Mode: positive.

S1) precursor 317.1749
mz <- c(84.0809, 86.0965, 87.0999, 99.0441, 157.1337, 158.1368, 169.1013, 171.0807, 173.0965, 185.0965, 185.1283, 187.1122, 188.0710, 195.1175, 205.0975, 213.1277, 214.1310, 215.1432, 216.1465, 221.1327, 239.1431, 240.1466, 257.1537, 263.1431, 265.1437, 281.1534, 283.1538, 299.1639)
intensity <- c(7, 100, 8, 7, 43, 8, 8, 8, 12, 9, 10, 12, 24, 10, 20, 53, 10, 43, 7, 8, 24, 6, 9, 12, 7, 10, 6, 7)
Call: Losses from the precursor: 3 H2O to 263.1431. Low-mass fragments fit 169.1013 C13H13+, 157.1337 C8H17N2O+, 99.0441 C5H7O2+, 86.0965 C5H12N+, 84.0809 C5H10N+. Commonly read as 86.0965 (leucine or isoleucine immonium), though other structures fit. No confident formula. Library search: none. Elutes at 2.6 min.

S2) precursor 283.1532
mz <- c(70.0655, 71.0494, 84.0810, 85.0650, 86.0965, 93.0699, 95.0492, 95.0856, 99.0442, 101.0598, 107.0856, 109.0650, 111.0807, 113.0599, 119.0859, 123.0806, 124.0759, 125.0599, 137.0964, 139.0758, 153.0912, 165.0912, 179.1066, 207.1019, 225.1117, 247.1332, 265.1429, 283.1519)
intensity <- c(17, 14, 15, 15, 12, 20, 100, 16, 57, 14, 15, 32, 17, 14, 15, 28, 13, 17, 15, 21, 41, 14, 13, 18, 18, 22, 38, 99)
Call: Losses from the precursor: H2O to 265.1429, 2 H2O to 247.1332, C6H10O4 to 137.0964. Low-mass fragments fit 137.0964 C9H13O+, 125.0599 C7H9O2+, 124.0759 C7H10NO+, 123.0806 C8H11O+, 119.0859 C9H11+, 113.0599 C6H9O2+, 111.0807 C7H11O+, 109.0650 C7H9O+, 107.0856 C8H11+, 101.0598 C5H9O2+, 99.0442 C5H7O2+, 95.0856 C7H11+, 95.0492 C6H7O+, 93.0699 C7H9+, 86.0965 C5H12N+, 85.0650 C5H9O+, 84.0810 C5H10N+, 71.0494 C4H7O+, 70.0655 C4H8N+. Commonly read as 84.0810 (lysine or pipecolate immonium), 70.0655 (proline immonium), though other structures fit. No confident formula. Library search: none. Elutes at 2.7 min.

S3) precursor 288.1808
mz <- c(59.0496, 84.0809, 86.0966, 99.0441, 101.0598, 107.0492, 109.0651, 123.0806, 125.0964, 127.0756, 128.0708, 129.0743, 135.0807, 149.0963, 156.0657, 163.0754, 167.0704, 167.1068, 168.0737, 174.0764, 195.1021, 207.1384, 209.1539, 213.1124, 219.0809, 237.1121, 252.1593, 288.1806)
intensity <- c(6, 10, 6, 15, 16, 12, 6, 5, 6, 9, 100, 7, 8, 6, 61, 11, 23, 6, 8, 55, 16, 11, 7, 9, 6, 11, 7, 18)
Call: Ion formula C14H26NO5+; adduct and structure open. A better scan would help confirm this. Elutes at 2.7 min.
Peak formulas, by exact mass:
59.0496: C3H7O+
84.0809: C5H10N+
86.0966: C5H12N+
99.0441: C5H7O2+ (C9H19NO3 lost)
101.0598: C5H9O2+ (C9H17NO3 lost)
107.0492: C7H7O+ (C7H19NO4 lost)
109.0651: C7H9O+ (C7H17NO4 lost)
123.0806: C8H11O+ (C6H15NO4 lost)
125.0964: C8H13O+ (C6H13NO4 lost)
127.0756: C7H11O2+ (C7H15NO3 lost)
128.0708: C6H10NO2+ (C8H16O3 lost)
135.0807: C9H11O+ (C5H15NO4 lost)
149.0963: C10H13O+ (C4H13NO4 lost)
156.0657: C7H10NO3+ (C7H16O2 lost)
167.1068: C10H15O2+ (C4H11NO3 lost)
174.0764: C7H12NO4+ (C7H14O lost)
195.1021: C11H15O3+ (C3H11NO2 lost)
207.1384: C13H19O2+ (CH7NO3 lost)
209.1539: C13H21O2+ (CH5NO3 lost)
213.1124: C11H17O4+ (C3H9NO lost)
252.1593: C14H22NO3+ (2 H2O lost)
288.1806: C14H26NO5+ precursor
Chance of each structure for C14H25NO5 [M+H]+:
CC(C)(C)OC(=O)N1CCCC(C(=O)OCCCO)C1 (in silico) 0.10
COCCOC(=O)C1CCCN(C(=O)OC(C)(C)C)C1 (in silico) 0.05
not listed 0.85

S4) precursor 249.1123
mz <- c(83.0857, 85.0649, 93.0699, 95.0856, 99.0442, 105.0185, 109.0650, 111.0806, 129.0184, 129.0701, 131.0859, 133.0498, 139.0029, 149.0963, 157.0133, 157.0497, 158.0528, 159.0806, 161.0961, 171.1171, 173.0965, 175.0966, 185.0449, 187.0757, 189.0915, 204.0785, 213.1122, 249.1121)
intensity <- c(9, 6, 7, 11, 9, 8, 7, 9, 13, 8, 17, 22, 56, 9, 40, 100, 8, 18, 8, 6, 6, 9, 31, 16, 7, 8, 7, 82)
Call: Ion formula probably C14H17O4+. Elutes at 2.7 min.
Peak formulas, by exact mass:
83.0857: C6H11+ (C8H6O4 lost)
85.0649: C5H9O+ (C9H8O3 lost)
93.0699: C7H9+ (C7H8O4 lost)
95.0856: C7H11+ (C7H6O4 lost)
99.0442: C5H7O2+ (C9H10O2 lost)
105.0185: C3H5O4+ (C11H12 lost)
109.0650: C7H9O+ (C7H8O3 lost)
111.0806: C7H11O+ (C7H6O3 lost)
129.0184: C5H5O4+ (C9H12 lost)
129.0701: C10H9+ (C4H8O4 lost)
131.0859: C10H11+ (C4H6O4 lost)
133.0498: C5H9O4+ (C9H8 lost)
149.0963: C10H13O+ (C4H4O3 lost)
157.0497: C7H9O4+ (C7H8 lost)
159.0806: C11H11O+ (C3H6O3 lost)
161.0961: C11H13O+ (C3H4O3 lost)
171.1171: C13H15+ (CH2O4 lost)
173.0965: C12H13O+ (C2H4O3 lost)
187.0757: C12H11O2+ (C2H6O2 lost)
189.0915: C12H13O2+ (C2H4O2 lost)
249.1121: C14H17O4+ precursor

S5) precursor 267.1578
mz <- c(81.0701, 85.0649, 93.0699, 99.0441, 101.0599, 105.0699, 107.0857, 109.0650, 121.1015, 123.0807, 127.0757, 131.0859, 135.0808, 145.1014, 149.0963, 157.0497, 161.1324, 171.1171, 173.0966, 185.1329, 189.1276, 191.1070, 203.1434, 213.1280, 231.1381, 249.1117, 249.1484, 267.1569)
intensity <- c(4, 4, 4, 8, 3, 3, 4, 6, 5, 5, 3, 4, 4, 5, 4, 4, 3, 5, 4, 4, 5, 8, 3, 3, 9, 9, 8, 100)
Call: Losses from the precursor: H2O to 249.1484. Low-mass fragments fit 161.1324 C12H17+, 149.0963 C10H13O+, 145.1014 C11H13+, 135.0808 C9H11O+, 131.0859 C10H11+, 127.0757 C7H11O2+, 123.0807 C8H11O+, 121.1015 C9H13+, 109.0650 C7H9O+, 107.0857 C8H11+, 105.0699 C8H9+, 101.0599 C5H9O2+, 99.0441 C5H7O2+, 93.0699 C7H9+, 85.0649 C5H9O+, 81.0701 C6H9+. No confident formula. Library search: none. Elutes at 2.7 min.

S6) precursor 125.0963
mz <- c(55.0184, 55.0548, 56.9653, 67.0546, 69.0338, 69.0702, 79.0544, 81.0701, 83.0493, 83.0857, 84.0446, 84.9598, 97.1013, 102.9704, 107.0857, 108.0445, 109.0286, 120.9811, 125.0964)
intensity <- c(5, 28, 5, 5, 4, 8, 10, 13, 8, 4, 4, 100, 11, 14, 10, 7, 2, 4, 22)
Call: Ion C8H13O+, likely [M+H]+ of C8H12O; structure open. Much of the strong signal is not assigned to this ion. Elutes at 2.7 min.

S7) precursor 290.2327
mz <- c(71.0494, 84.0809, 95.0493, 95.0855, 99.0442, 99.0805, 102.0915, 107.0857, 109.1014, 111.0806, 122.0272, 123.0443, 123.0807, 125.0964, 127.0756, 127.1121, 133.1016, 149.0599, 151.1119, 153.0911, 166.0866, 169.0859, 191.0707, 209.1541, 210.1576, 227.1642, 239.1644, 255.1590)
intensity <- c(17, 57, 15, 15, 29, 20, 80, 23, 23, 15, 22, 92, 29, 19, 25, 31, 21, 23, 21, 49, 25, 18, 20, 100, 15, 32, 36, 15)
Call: Ion formula probably C15H32NO4+. Elutes at 2.7 min.
Peak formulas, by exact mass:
71.0494: C4H7O+
95.0493: C6H7O+ (C9H25NO3 lost)
95.0855: C7H11+ (C8H21NO4 lost)
99.0442: C5H7O2+ (C10H25NO2 lost)
99.0805: C6H11O+ (C9H21NO3 lost)
107.0857: C8H11+ (C7H21NO4 lost)
109.1014: C8H13+ (C7H19NO4 lost)
111.0806: C7H11O+ (C8H21NO3 lost)
123.0443: C7H7O2+ (C8H25NO2 lost)
123.0807: C8H11O+ (C7H21NO3 lost)
125.0964: C8H13O+ (C7H19NO3 lost)
127.0756: C7H11O2+ (C8H21NO2 lost)
127.1121: C8H15O+ (C7H17NO3 lost)
133.1016: C10H13+ (C5H19NO4 lost)
151.1119: C10H15O+ (C5H17NO3 lost)
153.0911: C9H13O2+ (C6H19NO2 lost)
209.1541: C13H21O2+ (C2H11NO2 lost)
227.1642: C13H23O3+ (C2H9NO lost)

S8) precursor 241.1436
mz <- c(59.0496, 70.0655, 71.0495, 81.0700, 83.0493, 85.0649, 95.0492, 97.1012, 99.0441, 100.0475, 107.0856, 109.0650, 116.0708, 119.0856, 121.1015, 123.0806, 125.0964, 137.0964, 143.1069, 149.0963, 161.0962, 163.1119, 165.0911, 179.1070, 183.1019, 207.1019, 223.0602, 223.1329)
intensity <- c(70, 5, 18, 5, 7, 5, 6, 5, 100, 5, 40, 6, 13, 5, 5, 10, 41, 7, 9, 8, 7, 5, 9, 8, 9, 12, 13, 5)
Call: Ion C13H21O4+, likely [M+H]+ of C13H20O4; structure open. Elutes at 2.7 min.
Peak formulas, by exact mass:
59.0496: C3H7O+ (C10H14O3 lost)
71.0495: C4H7O+ (C9H14O3 lost)
81.0700: C6H9+ (C7H12O4 lost)
83.0493: C5H7O+ (C8H14O3 lost)
85.0649: C5H9O+ (C8H12O3 lost)
95.0492: C6H7O+ (C7H14O3 lost)
97.1012: C7H13+ (C6H8O4 lost)
99.0441: C5H7O2+ (C8H14O2 lost)
107.0856: C8H11+ (C5H10O4 lost)
109.0650: C7H9O+ (C6H12O3 lost)
119.0856: C9H11+ (C4H10O4 lost)
121.1015: C9H13+ (C4H8O4 lost)
123.0806: C8H11O+ (C5H10O3 lost)
125.0964: C8H13O+ (C5H8O3 lost)
137.0964: C9H13O+ (C4H8O3 lost)
143.1069: C8H15O2+ (C5H6O2 lost)
149.0963: C10H13O+ (C3H8O3 lost)
161.0962: C11H13O+ (C2H8O3 lost)
163.1119: C11H15O+ (C2H6O3 lost)
165.0911: C10H13O2+ (C3H8O2 lost)
179.1070: C11H15O2+ (C2H6O2 lost)
183.1019: C10H15O3+ (C3H6O lost)
207.1019: C12H15O3+ (CH6O lost)
223.1329: C13H19O3+ (H2O lost)
Chance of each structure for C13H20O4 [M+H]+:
6,6-dimethylundecane-2,5,7,10-tetrone, CC(=O)CCC(=O)C(C)(C)C(=O)CCC(C)=O (in silico) 0.13
tridecane-2,5,9,12-tetrone, CC(=O)CCC(=O)CCCC(=O)CCC(C)=O 0.08
CC12CCC3(OO1)C(C)(C)CCC(=O)C3(C)O2 0.03
not listed 0.76

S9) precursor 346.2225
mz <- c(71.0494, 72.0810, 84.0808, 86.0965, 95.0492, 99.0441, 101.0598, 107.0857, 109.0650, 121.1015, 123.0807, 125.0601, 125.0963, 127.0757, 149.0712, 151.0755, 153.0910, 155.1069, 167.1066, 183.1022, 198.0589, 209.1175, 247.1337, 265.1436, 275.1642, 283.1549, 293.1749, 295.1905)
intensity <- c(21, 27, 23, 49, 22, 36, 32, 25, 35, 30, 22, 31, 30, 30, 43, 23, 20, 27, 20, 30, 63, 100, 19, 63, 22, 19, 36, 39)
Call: Ion formula probably C17H32NO6+. Elutes at 2.8 min.
Peak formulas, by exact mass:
71.0494: C4H7O+
95.0492: C6H7O+
99.0441: C5H7O2+
101.0598: C5H9O2+
107.0857: C8H11+
109.0650: C7H9O+
121.1015: C9H13+
123.0807: C8H11O+
125.0601: C7H9O2+
125.0963: C8H13O+
127.0757: C7H11O2+
151.0755: C9H11O2+ (C8H21NO4 lost)
153.0910: C9H13O2+ (C8H19NO4 lost)
155.1069: C9H15O2+ (C8H17NO4 lost)
167.1066: C10H15O2+ (C7H17NO4 lost)
183.1022: C10H15O3+ (C7H17NO3 lost)
247.1337: C15H19O3+ (C2H13NO3 lost)
265.1436: C15H21O4+ (C2H11NO2 lost)
275.1642: C17H23O3+ (H9NO3 lost)
283.1549: C15H23O5+ (C2H9NO lost)
293.1749: C17H25O4+ (2 H2O + NH3 lost)

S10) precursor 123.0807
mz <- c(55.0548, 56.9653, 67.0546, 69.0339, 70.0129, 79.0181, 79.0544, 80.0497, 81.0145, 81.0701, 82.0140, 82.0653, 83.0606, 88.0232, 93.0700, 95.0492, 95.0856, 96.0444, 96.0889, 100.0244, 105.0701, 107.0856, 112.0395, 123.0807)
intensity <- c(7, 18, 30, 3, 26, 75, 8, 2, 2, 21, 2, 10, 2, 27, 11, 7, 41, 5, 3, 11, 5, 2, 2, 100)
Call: Ion C8H11O+, likely [M+H]+ of C8H10O; structure open. Elutes at 2.8 min.
Peak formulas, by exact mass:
55.0548: C4H7+ (C4H4O lost)
67.0546: C5H7+ (C3H4O lost)
79.0181: C5H3O+ (C3H8 lost)
79.0544: C6H7+ (C2H4O lost)
81.0701: C6H9+ (C2H2O lost)
93.0700: C7H9+ (CH2O lost)
95.0492: C6H7O+ (C2H4 lost)
95.0856: C7H11+ (CO lost)
105.0701: C8H9+ (H2O lost)
123.0807: C8H11O+ precursor

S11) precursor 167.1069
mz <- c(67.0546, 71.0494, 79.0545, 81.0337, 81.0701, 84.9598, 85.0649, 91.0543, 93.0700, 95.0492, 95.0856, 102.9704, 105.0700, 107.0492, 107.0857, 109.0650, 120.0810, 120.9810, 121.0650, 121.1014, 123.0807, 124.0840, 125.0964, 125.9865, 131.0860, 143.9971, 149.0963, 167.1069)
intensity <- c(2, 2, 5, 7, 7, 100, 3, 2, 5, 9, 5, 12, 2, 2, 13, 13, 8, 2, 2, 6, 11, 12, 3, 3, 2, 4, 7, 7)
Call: Ion C10H15O2+, likely [M+H]+ of C10H14O2; structure open. Much of the strong signal is not assigned to this ion. Elutes at 2.8 min.

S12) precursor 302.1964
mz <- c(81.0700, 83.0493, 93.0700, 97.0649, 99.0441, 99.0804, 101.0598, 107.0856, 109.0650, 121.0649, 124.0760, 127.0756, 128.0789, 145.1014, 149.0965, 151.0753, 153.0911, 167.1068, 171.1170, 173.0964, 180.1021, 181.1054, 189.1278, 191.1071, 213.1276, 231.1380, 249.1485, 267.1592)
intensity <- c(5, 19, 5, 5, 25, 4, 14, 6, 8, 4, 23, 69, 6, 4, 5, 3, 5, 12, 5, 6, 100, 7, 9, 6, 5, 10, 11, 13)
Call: Ion formula probably C15H28NO5+. Elutes at 2.8 min.
Peak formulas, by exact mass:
81.0700: C6H9+
83.0493: C5H7O+
93.0700: C7H9+
97.0649: C6H9O+
99.0441: C5H7O2+
99.0804: C6H11O+
101.0598: C5H9O2+
107.0856: C8H11+ (C7H17NO5 lost)
109.0650: C7H9O+ (C8H19NO4 lost)
127.0756: C7H11O2+ (C8H17NO3 lost)
145.1014: C11H13+ (C4H15NO5 lost)
149.0965: C10H13O+ (C5H15NO4 lost)
153.0911: C9H13O2+ (C6H15NO3 lost)
167.1068: C10H15O2+ (C5H13NO3 lost)
171.1170: C13H15+ (C2H13NO5 lost)
173.0964: C12H13O+ (C3H15NO4 lost)
189.1278: C13H17O+ (C2H11NO4 lost)
191.1071: C12H15O2+ (C3H13NO3 lost)
213.1276: C15H17O+ (H11NO4 lost)
231.1380: C15H19O2+ (H9NO3 lost)
249.1485: C15H21O3+ (2 H2O + NH3 lost)
267.1592: C15H23O4+ (H2O + NH3 lost)

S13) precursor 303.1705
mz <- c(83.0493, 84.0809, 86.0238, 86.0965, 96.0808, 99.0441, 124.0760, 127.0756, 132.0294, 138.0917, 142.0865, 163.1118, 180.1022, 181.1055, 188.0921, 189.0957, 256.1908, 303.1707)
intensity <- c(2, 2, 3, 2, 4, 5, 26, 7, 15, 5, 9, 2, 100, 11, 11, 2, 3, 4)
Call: Ion formula probably C17H23N2O3+. Elutes at 2.9 min.
Peak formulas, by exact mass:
99.0441: C5H7O2+
124.0760: C7H10NO+ (C10H13NO2 lost)
127.0756: C7H11O2+ (C10H12N2O lost)
138.0917: C8H12NO+ (C9H11NO2 lost)
142.0865: C7H12NO2+ (C10H11NO lost)
180.1022: C10H14NO2+ (C7H9NO lost)
303.1707: C17H23N2O3+ precursor

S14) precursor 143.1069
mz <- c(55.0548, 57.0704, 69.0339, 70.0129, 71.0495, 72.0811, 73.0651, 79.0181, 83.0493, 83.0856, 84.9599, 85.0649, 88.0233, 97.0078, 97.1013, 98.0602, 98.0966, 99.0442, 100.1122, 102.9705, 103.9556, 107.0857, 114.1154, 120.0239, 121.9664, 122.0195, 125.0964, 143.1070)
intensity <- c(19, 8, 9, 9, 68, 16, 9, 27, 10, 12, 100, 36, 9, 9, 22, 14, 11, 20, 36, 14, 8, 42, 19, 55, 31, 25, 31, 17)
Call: Ion C8H15O2+, likely [M+H]+ of C8H14O2; structure open. Much of the strong signal is not assigned to this ion. Elutes at 2.9 min.

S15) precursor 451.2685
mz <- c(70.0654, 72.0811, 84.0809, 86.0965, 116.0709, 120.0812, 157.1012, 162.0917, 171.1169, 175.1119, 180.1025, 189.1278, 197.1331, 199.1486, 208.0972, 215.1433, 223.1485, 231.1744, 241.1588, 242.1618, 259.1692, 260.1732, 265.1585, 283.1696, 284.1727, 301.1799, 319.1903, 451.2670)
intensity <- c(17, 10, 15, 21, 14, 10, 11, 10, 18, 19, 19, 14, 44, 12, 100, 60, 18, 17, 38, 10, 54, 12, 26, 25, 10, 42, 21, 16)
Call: Low-mass fragments fit 171.1169 C13H15+, 157.1012 C12H13+, 120.0812 C8H10N+, 116.0709 C5H10NO2+, 86.0965 C5H12N+, 84.0809 C5H10N+, 72.0811 C4H10N+, 70.0654 C4H8N+. Commonly read as 86.0965 (leucine or isoleucine immonium), 84.0809 (lysine or pipecolate immonium), 70.0654 (proline immonium), though other structures fit. No confident formula. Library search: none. Elutes at 3.0 min.

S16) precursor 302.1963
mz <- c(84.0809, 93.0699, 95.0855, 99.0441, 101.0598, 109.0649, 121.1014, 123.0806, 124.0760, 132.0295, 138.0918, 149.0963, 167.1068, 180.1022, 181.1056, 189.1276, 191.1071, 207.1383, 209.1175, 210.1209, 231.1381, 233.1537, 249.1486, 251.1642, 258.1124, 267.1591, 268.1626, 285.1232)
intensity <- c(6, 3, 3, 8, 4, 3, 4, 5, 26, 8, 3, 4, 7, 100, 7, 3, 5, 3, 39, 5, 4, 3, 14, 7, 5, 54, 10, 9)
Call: Ion formula C15H28NO5+; adduct and structure open. Elutes at 3.0 min.
Peak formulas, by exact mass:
99.0441: C5H7O2+
101.0598: C5H9O2+
121.1014: C9H13+ (C6H15NO5 lost)
123.0806: C8H11O+ (C7H17NO4 lost)
167.1068: C10H15O2+ (C5H13NO3 lost)
191.1071: C12H15O2+ (C3H13NO3 lost)
209.1175: C12H17O3+ (C3H11NO2 lost)
249.1486: C15H21O3+ (2 H2O + NH3 lost)
267.1591: C15H23O4+ (H2O + NH3 lost)

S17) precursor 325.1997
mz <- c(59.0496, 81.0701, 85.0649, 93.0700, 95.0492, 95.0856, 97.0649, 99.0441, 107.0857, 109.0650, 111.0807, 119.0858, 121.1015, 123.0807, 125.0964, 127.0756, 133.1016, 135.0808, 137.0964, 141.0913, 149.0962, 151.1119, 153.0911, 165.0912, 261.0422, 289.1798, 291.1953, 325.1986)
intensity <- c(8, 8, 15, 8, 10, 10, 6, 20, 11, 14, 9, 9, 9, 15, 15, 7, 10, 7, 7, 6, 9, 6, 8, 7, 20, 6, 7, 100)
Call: Losses from the precursor: 2 H2O to 289.1798. Low-mass fragments fit 151.1119 C10H15O+, 149.0962 C10H13O+, 141.0913 C8H13O2+, 137.0964 C9H13O+, 135.0808 C9H11O+, 133.1016 C10H13+, 127.0756 C7H11O2+, 125.0964 C8H13O+, 123.0807 C8H11O+, 121.1015 C9H13+, 119.0858 C9H11+, 111.0807 C7H11O+, 109.0650 C7H9O+, 107.0857 C8H11+, 99.0441 C5H7O2+, 97.0649 C6H9O+, 95.0856 C7H11+, 95.0492 C6H7O+, 93.0700 C7H9+, 85.0649 C5H9O+, 81.0701 C6H9+, 59.0496 C3H7O+. No confident formula. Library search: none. Elutes at 3.1 min.

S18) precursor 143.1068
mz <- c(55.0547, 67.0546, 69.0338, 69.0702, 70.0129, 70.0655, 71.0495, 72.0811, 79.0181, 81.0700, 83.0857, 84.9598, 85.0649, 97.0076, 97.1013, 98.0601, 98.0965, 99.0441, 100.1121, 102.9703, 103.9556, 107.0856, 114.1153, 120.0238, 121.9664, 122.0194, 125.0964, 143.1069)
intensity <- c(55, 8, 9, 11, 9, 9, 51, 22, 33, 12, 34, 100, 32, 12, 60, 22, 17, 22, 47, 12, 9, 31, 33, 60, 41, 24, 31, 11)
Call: Ion formula C8H15O2+; adduct and structure open. A better scan would help confirm this. Much of the strong signal is not assigned to this ion. Elutes at 3.1 min.

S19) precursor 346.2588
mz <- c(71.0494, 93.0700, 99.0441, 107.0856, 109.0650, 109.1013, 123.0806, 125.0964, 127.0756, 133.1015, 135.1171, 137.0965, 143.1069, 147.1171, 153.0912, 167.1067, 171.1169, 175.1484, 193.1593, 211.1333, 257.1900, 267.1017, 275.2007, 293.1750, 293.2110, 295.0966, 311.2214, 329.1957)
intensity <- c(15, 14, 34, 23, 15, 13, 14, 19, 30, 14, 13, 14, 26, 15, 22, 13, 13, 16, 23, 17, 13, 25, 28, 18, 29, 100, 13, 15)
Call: Ion C18H36NO5+, likely [M+NH4]+ of C18H32O5; structure open. Elutes at 3.2 min.
Peak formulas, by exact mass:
71.0494: C4H7O+
93.0700: C7H9+
99.0441: C5H7O2+
107.0856: C8H11+
109.0650: C7H9O+
109.1013: C8H13+
123.0806: C8H11O+
125.0964: C8H13O+
127.0756: C7H11O2+
133.1015: C10H13+
135.1171: C10H15+
137.0965: C9H13O+
143.1069: C8H15O2+
147.1171: C11H15+ (C7H21NO5 lost)
153.0912: C9H13O2+ (C9H23NO3 lost)
167.1067: C10H15O2+ (C8H21NO3 lost)
171.1169: C13H15+ (C5H21NO5 lost)
175.1484: C13H19+ (C5H17NO5 lost)
257.1900: C18H25O+ (H11NO4 lost)
275.2007: C18H27O2+ (H9NO3 lost)
293.2110: C18H29O3+ (2 H2O + NH3 lost)
311.2214: C18H31O4+ (H2O + NH3 lost)

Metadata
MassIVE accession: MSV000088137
